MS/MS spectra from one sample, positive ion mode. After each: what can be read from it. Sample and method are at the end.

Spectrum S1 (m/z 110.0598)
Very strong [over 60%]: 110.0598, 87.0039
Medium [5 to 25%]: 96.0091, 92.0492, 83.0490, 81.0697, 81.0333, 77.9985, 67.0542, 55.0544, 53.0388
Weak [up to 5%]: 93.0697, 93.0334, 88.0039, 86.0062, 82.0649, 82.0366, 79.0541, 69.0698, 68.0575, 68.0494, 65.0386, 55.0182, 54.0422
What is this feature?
Ion C6H8NO+, likely [M+H]+ of C6H7NO; structure open. RT 93 s.

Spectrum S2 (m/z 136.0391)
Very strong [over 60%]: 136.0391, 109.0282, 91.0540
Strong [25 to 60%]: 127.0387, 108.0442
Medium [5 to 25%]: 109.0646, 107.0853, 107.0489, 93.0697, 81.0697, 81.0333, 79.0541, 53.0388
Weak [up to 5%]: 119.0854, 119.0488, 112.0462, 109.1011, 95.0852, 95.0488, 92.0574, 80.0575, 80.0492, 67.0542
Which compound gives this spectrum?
The ion is C7H6NO2+. RT 93 s.

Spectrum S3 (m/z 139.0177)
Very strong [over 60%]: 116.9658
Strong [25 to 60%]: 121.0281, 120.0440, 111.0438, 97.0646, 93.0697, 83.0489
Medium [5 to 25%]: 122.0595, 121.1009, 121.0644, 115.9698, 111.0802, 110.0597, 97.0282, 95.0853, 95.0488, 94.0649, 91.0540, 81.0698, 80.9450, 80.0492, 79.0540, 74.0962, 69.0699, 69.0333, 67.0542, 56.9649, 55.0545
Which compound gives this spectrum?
Low-mass fragments fit 55.0545 C4H7+. No confident formula. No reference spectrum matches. RT 94 s.

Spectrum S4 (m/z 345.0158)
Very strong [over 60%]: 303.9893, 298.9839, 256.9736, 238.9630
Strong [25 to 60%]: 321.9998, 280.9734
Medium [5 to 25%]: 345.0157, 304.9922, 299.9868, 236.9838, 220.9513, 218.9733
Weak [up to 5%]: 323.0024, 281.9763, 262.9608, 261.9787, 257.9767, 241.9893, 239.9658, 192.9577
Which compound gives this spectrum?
Reads as inorganic or metal-containing ion. Estimated probability 0.80. RT 94 s.

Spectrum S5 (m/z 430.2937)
Very strong [over 60%]: 214.1068 [C10H16NO4+]
Strong [25 to 60%]: 412.2836 [C26H38NO3+ (loss of H2O)], 368.1061
Medium [5 to 25%]: 430.2951 [C26H40NO4+ precursor], 394.2736 [C26H36NO2+ (loss of 2 H2O)], 369.1088, 340.2252 [C22H30NO2+ (loss of C4H10O2)], 283.0117, 239.0229, 221.0118, 213.1632 [C16H21+], 196.1329 [C11H18NO2+], 196.0963 [C10H14NO3+ (*C(=O)c1c(O)c(C(C)CC)n(C)c1O)], 182.1173 [C10H16NO2+], 178.0493 [C9H8NO3+], 170.1171 [C9H16NO2+ (*c1c(O)c(C(C)CC)n(C)c1O)], 161.1318 [C12H17+], 149.0230 [C8H5O3+]
Weak [up to 5%]: 413.2889, 390.0770, 355.2132, 243.1735, 209.0442, 197.0805, 196.0597, 145.1010, 110.0600, 97.0646
What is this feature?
[M+H]+ of C26H39NO4, probably CCC(C)c1c(O)c(C(=O)C2C3C(C)CC(C)CC3C=CC2C2(C)OC2C)c(O)n1C. Estimated probability 0.70. RT 94 s.
Possible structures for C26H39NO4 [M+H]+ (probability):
- CCC(C)c1c(O)c(C(=O)C2C3C(C)CC(C)CC3C=CC2C2(C)OC2C)c(O)n1C, p=70%
- C=C(C(C)O)C1C=CC2CC(C)CC(C)C2C1C(O)=C1C(=O)C(C(C)CC)N(C)C1=O, p=8%
- CC1=CC2CC(C)CC(C)C2C(C(=O)C2=C(O)C(C(C)C)N(C)C2=O)C1C1(C)OC1C, p=3%
- none of these, p=19%

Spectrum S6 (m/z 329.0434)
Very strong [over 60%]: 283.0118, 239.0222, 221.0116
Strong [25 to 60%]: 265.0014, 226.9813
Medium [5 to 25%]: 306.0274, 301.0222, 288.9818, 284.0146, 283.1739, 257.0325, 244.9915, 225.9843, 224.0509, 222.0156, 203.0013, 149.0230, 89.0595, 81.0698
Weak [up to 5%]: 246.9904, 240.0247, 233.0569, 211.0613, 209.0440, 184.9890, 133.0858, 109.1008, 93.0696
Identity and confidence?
Low-mass fragments fit 89.0595 C4H9O2+, 81.0698 C6H9+. No confident formula. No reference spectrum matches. RT 95 s.

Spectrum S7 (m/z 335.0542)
Very strong [over 60%]: 299.0339 [C13H13Cl2N2O2+ (loss of 2 H2O)], 293.0575 [C12H17Cl2NO3+•], 288.0528, 287.0339 [C12H13Cl2N2O2+ (loss of CH4O2)]
Strong [25 to 60%]: 270.0417, 257.0235 [C11H11Cl2N2O+ (loss of C2H6O3)]
Medium [5 to 25%]: 335.0504, 311.0680, 300.0379, 294.0645, 289.0553, 284.0157, 283.0118, 271.0452, 269.0226, 265.0020 [C10H11Cl2O4+ (loss of C3H6N2)], 257.0800 [C12H16ClNO3+•], 245.0234 [C10H11Cl2N2O+ (loss of C3H6O3)], 239.0213 [C10H8ClN2O3+ (loss of C3H9ClO)], 221.0116, 209.0450, 190.0856 [C11H12NO2+ (loss of C2H5Cl2NO2)], 178.0412 [C10H9ClN+ (loss of C3H8ClNO4)], 158.9734, 149.0228 [C8H5O3+ (loss of C5H12Cl2N2O)], 148.0754 [C9H10NO+ (loss of C4H7Cl2NO3)], 130.0649 [C9H8N+], 118.0649 [C8H8N+]
Best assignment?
Ion C13H17Cl2N2O4+, likely [M+H]+ of C13H16Cl2N2O4; structure open. Estimated probability 0.87. RT 96 s.
Possible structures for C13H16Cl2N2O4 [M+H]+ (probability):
- CC(=O)Nc1ccc(C(O)C(CO)NC(=O)C(Cl)Cl)cc1, p=50%
- none of these, p=50%

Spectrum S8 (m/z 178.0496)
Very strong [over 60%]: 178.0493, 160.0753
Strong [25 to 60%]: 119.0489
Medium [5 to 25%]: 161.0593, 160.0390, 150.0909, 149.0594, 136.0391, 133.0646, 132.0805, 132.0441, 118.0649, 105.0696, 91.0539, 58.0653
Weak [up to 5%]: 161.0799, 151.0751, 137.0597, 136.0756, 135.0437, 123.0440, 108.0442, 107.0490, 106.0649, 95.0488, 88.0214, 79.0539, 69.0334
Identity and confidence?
The ion is C9H8NO3+. A better scan would help confirm this. RT 97 s.

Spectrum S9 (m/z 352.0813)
Very strong [over 60%]: 299.0341 [C13H13Cl2N2O2+ (loss of 2 H2O + NH3)], 287.0342 [C12H13Cl2N2O2+ (loss of CH7NO2)]
Strong [25 to 60%]: 226.9813
Medium [5 to 25%]: 330.0079, 317.0446 [C13H15Cl2N2O3+ (loss of H2O + NH3)], 300.0374, 288.9817, 288.0379, 283.0120, 269.0234 [C12H11Cl2N2O+ (loss of CH9NO3)], 257.0238 [C11H11Cl2N2O+ (loss of C2H9NO3)], 245.0239 [C10H11Cl2N2O+ (loss of C3H9NO3)], 239.0224 [C9H13Cl2O3+ (loss of C4H7N3O)], 225.9854, 221.0116, 209.0443, 190.0859 [C11H12NO2+ (loss of C2H8Cl2N2O2)], 178.0413 [C10H9ClN+ (loss of C3H11ClN2O4)], 151.0724, 149.0230 [C8H5O3+], 136.0615, 130.0648 [C9H8N+], 118.0647 [C8H8N+]
Weak [up to 5%]: 265.0018, 258.0059, 246.0281, 172.0751, 148.0752
Identity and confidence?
[M+NH4]+ of C13H16Cl2N2O4; a weak lead is CC(=O)Nc1ccc(C(O)C(CO)NC(=O)C(Cl)Cl)cc1 or something close to it. Estimated probability 0.51. RT 98 s.
Possible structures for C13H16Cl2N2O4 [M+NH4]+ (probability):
- CC(=O)Nc1ccc(C(O)C(CO)NC(=O)C(Cl)Cl)cc1, p=38%
- none of these, p=62%

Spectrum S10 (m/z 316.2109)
Very strong [over 60%]: 316.2108 [C16H30NO5+ precursor], 102.0911 [C5H12NO+]
Strong [25 to 60%]: 123.1165 [C9H15+ (loss of C7H15NO5)]
Medium [5 to 25%]: 299.0340, 287.0341, 257.0237, 216.1226 [C10H18NO4+ (loss of C6H12O)], 176.0915 [C7H14NO4+ (loss of C9H16O)], 116.1067 [C6H14NO+], 115.0387 [C5H7O3+], 81.0697 [C6H9+], 62.0601 [C2H8NO+]
Weak [up to 5%]: 245.0236, 190.0860, 184.1691, 178.0413, 159.0648 [C7H11O4+ (loss of C9H19NO)], 148.0753, 130.0648 [C9H8N+ (loss of C7H22O5)], 128.1067 [C7H14NO+ (loss of C9H16O4)], 118.0648 [C8H8N+ (loss of C8H22O5)], 103.0944, 84.0806 [C5H10N+]
What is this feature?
[M+H]+ of C16H29NO5; a weak lead is COC(=O)CCC(=O)OCCN1C(C)(C)CC(O)CC1(C)C or something close to it. Estimated probability 0.52. RT 99 s.
Possible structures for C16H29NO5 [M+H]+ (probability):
- COC(=O)CCC(=O)OCCN1C(C)(C)CC(O)CC1(C)C, p=16%
- C=C(CC(=O)OC)OOCCN1C(C)(C)CC(O)CC1(C)C, p=6%
- COC(=O)CCC(=O)OCCN1C(C)(C)CCC(O)C1(C)C, p=5%
- COC(=O)CCC(=O)OC1CC(C)(C)N(CCO)C(C)(C)C1 (in silico), p=3%
- none of these, p=70%

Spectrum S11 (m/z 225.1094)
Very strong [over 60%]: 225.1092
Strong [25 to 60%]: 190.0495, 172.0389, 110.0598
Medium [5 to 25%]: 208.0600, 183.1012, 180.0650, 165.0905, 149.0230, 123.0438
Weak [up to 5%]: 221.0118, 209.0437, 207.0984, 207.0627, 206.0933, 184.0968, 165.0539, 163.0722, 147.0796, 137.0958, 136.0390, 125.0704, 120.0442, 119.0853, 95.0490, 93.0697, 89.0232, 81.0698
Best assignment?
Tentative composition C10H18NaO4+. A better scan would help confirm this. Some main peaks are unassigned, so the spectrum may be mixed. RT 100 s.

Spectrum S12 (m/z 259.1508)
Very strong [over 60%]: 195.0984 [C7H11N6O+ (loss of C2H8O2)], 165.0879 [C6H9N6+ (loss of C3H10O3)]
Medium [5 to 25%]: 231.0645, 227.1245 [C8H15N6O2+ (loss of CH4O)], 213.0904, 151.0723
Weak [up to 5%]: 241.0850, 203.0699, 196.1019, 166.0921, 109.0283
Annotation?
Ion C9H19N6O3+, likely [M+H]+ of C9H18N6O3; structure open. A better scan would help confirm this. Estimated probability 0.75. RT 101 s.
Possible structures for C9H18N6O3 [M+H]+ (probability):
- COCNc1nc(NCOC)nc(NCOC)n1, p=27%
- COCNc1nc(N)nc(N(COC)COC)n1, p=7%
- 4-N,5-N,6-N-tris(methoxymethyl)triazine-4,5,6-triamine, COCNc1nnnc(NCOC)c1NCOC, p=5%
- none of these, p=61%

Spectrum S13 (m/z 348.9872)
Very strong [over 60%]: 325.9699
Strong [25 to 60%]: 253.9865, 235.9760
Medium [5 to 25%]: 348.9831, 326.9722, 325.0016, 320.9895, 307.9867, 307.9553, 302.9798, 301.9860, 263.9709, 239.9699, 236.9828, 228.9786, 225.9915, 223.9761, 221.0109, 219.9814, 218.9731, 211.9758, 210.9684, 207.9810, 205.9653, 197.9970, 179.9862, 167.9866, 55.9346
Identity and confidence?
Reads as inorganic or metal-containing ion. Estimated probability 0.80. RT 101 s.

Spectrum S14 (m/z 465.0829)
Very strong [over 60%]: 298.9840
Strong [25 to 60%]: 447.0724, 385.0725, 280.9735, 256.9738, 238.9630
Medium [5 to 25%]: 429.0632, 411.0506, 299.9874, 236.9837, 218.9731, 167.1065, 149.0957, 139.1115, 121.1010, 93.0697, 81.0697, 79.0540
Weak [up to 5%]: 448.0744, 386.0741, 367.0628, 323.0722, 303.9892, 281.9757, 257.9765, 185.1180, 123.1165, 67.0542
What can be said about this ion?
Precursor loses H2O to 447.0724, 2 H2O to 429.0632. Low-mass fragments fit 167.1065 C10H15O2+, 149.0957 C10H13O+, 139.1115 C9H15O+, 93.0697 C7H9+, 81.0697 C6H9+, 79.0540 C6H7+. Candidate ion formulas, none certain: C15H22N4O9PS+ (97% of fragment height); C16H22ClN4O8S+ (97% of fragment height). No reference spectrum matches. RT 103 s.

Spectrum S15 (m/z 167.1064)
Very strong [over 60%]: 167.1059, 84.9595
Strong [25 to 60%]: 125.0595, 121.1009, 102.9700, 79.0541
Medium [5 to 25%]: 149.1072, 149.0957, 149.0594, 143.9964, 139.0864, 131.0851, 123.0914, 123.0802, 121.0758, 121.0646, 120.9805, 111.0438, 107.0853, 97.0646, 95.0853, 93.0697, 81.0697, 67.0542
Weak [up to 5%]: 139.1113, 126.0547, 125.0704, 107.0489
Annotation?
Ion C10H15O2+, likely [M+H]+ of C10H14O2; structure open. RT 104 s.

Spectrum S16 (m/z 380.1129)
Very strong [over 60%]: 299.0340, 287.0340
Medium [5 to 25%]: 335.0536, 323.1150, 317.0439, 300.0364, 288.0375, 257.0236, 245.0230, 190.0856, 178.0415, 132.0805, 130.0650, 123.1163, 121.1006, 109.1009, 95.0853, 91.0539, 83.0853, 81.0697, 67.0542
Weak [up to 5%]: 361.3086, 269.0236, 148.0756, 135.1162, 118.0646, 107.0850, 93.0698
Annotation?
Low-mass fragments fit 132.0805 C9H10N+, 130.0650 C9H8N+, 123.1163 C9H15+, 109.1009 C8H13+, 95.0853 C7H11+, 91.0539 C7H7+, 83.0853 C6H11+, 81.0697 C6H9+, 67.0542 C5H7+. Candidate ion formulas, none certain: C21H18NO6+ (87% of fragment height). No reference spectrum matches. RT 108 s.

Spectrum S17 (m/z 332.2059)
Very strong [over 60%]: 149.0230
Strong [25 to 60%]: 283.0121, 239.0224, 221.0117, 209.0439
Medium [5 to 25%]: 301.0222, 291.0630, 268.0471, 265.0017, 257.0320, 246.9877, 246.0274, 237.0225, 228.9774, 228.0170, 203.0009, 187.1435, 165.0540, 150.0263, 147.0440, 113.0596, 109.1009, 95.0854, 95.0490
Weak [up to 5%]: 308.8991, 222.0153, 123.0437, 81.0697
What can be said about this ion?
Tentative composition C16H30NO6+. A better scan would help confirm this. Some main peaks are unassigned, so the spectrum may be mixed. RT 108 s.

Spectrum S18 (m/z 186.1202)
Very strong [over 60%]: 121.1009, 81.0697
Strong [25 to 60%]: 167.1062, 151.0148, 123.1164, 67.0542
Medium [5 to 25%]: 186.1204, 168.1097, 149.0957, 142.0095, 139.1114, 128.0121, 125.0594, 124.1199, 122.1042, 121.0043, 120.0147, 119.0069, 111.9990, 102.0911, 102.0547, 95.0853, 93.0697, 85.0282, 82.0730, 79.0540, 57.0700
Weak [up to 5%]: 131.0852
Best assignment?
Ion C10H17O3+, likely [M+H]+ of C10H16O3; structure open. What was isolated is the M+1 isotope of that ion. Estimated probability 0.88. RT 109 s.

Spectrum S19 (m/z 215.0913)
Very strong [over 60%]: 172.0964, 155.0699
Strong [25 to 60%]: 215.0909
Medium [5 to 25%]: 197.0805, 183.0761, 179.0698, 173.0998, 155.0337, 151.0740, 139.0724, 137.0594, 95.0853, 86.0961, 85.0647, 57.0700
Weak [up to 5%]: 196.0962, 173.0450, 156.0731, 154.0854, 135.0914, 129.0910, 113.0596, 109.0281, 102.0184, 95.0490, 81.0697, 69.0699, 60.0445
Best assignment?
Precursor loses H2O to 197.0805, C2H4O2 to 155.0699. Low-mass fragments fit 155.0699 C8H11O3+, 155.0337 C7H7O4+, 95.0853 C7H11+, 85.0647 C5H9O+, 57.0700 C4H9+. No confident formula. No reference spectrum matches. RT 109 s.

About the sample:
Organism: Alternaria
MS platform: Q Exactive
Preparation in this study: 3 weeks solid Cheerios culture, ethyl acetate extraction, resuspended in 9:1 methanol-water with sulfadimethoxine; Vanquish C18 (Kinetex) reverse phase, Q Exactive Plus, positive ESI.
This injection: extract: ethyl acetate; material: fungal culture extract; time: 3 weeks; method: C18 reverse phase, positive ESI, Q Exactive
Study: Chemical and Genetic Fungal Diversity
Tags: LCMS, ALTERNARIA
Accession: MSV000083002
